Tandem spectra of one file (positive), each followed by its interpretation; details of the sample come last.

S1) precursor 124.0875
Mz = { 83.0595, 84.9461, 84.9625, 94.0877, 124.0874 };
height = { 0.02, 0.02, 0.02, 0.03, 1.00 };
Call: Ion formula probably C6H10N3+. This scan alone may not settle the call. Retention 647 s.

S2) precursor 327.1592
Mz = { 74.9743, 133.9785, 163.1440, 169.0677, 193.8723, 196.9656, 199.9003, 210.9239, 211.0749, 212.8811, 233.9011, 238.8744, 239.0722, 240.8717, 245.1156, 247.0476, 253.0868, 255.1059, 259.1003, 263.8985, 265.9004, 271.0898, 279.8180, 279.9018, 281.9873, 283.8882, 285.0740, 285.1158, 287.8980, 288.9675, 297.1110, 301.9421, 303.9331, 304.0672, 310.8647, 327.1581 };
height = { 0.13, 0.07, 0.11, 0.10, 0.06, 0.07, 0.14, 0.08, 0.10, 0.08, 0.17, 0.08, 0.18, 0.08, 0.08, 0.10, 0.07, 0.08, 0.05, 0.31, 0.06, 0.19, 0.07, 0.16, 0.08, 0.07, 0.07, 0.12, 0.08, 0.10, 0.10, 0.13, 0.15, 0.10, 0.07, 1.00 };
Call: Ion formula probably C20H23O4+. Much of the strong signal is not assigned to this ion. Retention 652 s.

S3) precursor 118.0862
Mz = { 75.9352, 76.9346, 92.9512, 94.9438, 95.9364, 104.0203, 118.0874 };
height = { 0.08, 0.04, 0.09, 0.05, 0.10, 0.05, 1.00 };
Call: Ion formula C5H12NO2+; adduct and structure open. Retention 654 s.

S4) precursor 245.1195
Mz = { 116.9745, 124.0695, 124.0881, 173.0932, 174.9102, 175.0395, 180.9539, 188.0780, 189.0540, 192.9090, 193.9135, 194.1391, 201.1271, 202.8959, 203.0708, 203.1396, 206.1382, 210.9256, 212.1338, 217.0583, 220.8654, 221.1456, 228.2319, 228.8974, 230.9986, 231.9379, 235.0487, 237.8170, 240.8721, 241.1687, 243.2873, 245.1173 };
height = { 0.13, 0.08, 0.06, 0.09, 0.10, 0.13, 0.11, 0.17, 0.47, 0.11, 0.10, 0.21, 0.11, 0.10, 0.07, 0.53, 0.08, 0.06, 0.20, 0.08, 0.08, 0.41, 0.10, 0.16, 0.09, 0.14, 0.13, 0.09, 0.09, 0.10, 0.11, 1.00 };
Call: Ion formula C15H17O3+; adduct and structure open. This scan alone may not settle the call. Much of the strong signal is not assigned to this ion. Retention 655 s.

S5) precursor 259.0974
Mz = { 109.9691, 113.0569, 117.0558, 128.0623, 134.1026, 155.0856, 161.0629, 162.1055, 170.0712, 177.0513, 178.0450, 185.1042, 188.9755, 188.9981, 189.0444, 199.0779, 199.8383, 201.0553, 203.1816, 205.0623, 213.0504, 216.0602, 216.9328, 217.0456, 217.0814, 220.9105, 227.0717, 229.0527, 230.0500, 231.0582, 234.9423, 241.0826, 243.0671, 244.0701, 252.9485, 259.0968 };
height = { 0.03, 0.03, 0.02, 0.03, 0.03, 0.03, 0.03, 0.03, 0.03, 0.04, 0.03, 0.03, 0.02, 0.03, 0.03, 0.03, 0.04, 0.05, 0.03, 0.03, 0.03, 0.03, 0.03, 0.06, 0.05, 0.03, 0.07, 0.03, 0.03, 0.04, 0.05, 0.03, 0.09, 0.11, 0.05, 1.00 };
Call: Ion formula C15H15O4+; adduct and structure open. This scan alone may not settle the call. Retention 656 s.

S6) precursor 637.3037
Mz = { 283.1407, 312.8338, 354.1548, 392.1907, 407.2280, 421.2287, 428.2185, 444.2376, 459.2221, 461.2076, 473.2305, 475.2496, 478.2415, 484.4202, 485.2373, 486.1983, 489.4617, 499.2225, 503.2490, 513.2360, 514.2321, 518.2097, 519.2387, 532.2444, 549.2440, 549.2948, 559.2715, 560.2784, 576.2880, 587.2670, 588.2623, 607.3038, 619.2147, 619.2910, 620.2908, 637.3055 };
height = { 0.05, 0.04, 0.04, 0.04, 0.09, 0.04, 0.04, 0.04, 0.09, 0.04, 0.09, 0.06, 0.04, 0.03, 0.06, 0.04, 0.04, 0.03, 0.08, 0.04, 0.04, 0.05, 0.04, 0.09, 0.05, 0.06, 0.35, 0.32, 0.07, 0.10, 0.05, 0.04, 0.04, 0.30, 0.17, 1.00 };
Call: Ion formula probably C37H41N4O6+. This scan alone may not settle the call. Retention 658 s.
Peak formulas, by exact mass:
- 637.3055 C37H41N4O6+ precursor
- 619.2910 C37H39N4O5+ (loss of H2O)
- 587.2670 C36H35N4O4+ (loss of CH6O2)
- 576.2880 C36H38N3O4+ (loss of CH3NO2)
- 559.2715 C35H35N4O3+ (loss of C2H6O3)
- 532.2444 C30H34N3O6+ (loss of C7H7N)
- 519.2387 C32H31N4O3+ (loss of C5H10O3)
- 518.2097 C32H28N3O4+ (loss of C5H13NO2)
- 514.2321 C30H32N3O5+ (loss of C7H9NO)
- 513.2360 C31H33N2O5+ (loss of C6H8N2O)
- 503.2490 C32H31N4O2+ (loss of C5H10O4)
- 499.2225 C30H31N2O5+ (loss of C7H10N2O)
- 475.2496 C31H31N4O+ (loss of C6H10O5)
- 461.2076 C27H29N2O5+ (loss of C10H12N2O)
- 444.2376 C25H34NO6+ (loss of C12H7N3)
- 428.2185 C23H30N3O5+
- 421.2287 C29H29N2O+
- 407.2280 C20H31N4O5+
- 283.1407 C12H19N4O4+

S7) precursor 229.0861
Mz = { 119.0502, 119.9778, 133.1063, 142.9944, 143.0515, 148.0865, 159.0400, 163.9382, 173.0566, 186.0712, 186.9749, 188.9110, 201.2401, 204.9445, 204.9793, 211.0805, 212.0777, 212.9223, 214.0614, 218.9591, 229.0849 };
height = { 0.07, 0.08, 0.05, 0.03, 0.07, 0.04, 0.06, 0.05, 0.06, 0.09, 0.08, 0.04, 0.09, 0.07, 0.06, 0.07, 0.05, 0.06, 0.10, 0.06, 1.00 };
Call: Ion formula C14H13O3+; adduct and structure open. Retention 662 s.

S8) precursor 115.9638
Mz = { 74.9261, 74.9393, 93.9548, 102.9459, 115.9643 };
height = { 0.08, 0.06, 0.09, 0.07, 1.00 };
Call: Likely inorganic or metal-containing ion. This scan alone may not settle the call. Retention 679 s.

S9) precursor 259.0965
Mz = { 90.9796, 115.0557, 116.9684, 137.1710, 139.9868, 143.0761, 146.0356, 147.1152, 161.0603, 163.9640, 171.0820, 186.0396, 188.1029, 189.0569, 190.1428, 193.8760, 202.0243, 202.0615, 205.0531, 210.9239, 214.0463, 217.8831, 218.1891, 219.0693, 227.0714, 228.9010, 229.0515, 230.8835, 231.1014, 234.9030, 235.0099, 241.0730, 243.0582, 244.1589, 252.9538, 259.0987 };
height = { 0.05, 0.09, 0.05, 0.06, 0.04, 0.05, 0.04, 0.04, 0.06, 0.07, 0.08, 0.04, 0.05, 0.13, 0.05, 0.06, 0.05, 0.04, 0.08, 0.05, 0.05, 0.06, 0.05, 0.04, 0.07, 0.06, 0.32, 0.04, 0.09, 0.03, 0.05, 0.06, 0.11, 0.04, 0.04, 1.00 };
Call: Ion formula C15H15O4+; adduct and structure open. Retention 683 s.

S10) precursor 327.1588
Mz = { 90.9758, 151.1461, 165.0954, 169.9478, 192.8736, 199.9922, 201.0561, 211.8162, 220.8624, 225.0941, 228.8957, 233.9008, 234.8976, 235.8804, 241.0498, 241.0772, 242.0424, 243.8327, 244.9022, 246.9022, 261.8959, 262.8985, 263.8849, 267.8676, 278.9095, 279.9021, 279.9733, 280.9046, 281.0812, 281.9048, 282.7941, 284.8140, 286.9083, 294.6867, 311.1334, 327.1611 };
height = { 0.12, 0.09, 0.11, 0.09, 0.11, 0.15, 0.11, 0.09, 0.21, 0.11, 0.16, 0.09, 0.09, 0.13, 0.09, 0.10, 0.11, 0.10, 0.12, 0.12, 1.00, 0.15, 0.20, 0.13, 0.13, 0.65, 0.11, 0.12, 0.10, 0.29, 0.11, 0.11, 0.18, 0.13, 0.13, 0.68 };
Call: Ion formula probably C20H23O4+. This scan alone may not settle the call. Much of the strong signal is not assigned to this ion. Retention 700 s.

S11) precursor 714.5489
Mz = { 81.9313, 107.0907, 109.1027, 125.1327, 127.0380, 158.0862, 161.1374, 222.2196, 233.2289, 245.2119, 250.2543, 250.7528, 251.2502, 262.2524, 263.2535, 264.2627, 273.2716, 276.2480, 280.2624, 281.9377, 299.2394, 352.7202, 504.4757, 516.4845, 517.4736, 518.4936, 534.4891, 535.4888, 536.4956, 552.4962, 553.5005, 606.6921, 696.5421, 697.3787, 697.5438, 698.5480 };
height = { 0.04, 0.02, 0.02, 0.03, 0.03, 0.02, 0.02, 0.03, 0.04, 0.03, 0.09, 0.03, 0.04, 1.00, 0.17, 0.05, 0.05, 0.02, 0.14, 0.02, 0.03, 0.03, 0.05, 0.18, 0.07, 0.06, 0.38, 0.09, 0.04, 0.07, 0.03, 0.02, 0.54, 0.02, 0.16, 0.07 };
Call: Tentatively the lipid HexCer 34:2;O3 (C40H75NO9, [M+H]+). Retention 700 s.
Peak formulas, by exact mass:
- 696.5421 C40H74NO8+ (loss of H2O)
- 552.4962 C34H66NO4+ (loss of C6H10O5)
- 535.4888 C38H63O+ (loss of C2H13NO8)
- 534.4891 C34H64NO3+ (loss of C6H12O6)
- 518.4936 C34H64NO2+ (loss of C6H12O7)
- 517.4736 C38H61+ (loss of C2H15NO9)
- 504.4757 C33H62NO2+
- 280.2624 C18H34NO+
- 262.2524 C18H32N+
- 250.2543 C17H32N+

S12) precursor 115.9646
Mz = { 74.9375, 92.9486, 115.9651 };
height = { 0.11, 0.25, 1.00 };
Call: Reads as nickel adduct ion (NiC2H4NO+). Retention 703 s.

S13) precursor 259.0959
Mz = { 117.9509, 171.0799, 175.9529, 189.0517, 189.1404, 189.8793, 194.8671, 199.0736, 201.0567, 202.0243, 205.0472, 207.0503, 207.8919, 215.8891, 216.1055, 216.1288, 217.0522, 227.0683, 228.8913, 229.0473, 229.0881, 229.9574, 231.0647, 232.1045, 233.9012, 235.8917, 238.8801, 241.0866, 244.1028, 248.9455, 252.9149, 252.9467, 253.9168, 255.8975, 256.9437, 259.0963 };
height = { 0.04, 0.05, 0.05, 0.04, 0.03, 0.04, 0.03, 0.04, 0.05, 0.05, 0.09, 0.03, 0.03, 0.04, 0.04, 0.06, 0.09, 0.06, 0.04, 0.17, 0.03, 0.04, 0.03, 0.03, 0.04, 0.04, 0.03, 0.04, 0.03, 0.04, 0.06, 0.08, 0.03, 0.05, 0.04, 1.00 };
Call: Ion formula C15H15O4+; adduct and structure open. Retention 712 s.

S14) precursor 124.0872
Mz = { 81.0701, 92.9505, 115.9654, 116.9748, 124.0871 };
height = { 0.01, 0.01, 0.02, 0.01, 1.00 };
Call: Ion formula probably C6H10N3+. Retention 723 s.

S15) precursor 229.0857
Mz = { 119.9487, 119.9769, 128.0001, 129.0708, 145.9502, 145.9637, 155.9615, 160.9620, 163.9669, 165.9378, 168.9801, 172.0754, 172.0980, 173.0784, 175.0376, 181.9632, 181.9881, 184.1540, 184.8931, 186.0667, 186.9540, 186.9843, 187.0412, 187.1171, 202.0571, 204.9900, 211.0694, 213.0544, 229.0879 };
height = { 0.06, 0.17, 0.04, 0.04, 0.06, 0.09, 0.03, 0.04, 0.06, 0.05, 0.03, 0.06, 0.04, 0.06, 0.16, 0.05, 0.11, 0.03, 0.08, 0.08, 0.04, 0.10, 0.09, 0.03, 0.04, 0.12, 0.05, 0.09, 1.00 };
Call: Ion formula probably C14H13O3+. Retention 724 s.

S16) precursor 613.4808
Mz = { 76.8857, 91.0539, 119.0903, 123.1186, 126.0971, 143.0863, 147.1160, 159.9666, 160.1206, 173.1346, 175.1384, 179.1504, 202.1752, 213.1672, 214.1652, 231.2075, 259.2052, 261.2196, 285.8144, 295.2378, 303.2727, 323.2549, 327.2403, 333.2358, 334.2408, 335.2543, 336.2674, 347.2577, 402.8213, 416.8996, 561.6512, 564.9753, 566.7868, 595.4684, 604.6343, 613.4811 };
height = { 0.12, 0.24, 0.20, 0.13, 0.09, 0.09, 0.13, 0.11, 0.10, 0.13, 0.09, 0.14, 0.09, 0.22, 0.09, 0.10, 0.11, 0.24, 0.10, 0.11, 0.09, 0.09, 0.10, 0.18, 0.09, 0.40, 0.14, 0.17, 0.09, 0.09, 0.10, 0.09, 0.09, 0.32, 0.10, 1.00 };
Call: Ion formula probably C39H65O5+. Retention 725 s.

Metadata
Species: Citrus sinensis
Acquired on: maXis 4G
Preparation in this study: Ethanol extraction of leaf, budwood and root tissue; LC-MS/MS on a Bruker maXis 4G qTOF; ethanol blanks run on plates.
Extract: ethanol
Genotype: rootstock Cleopatra Mandarin
Strain: Temple scion
Setting: orchard grove
Disease rating: 3
Material: Roots
Dataset: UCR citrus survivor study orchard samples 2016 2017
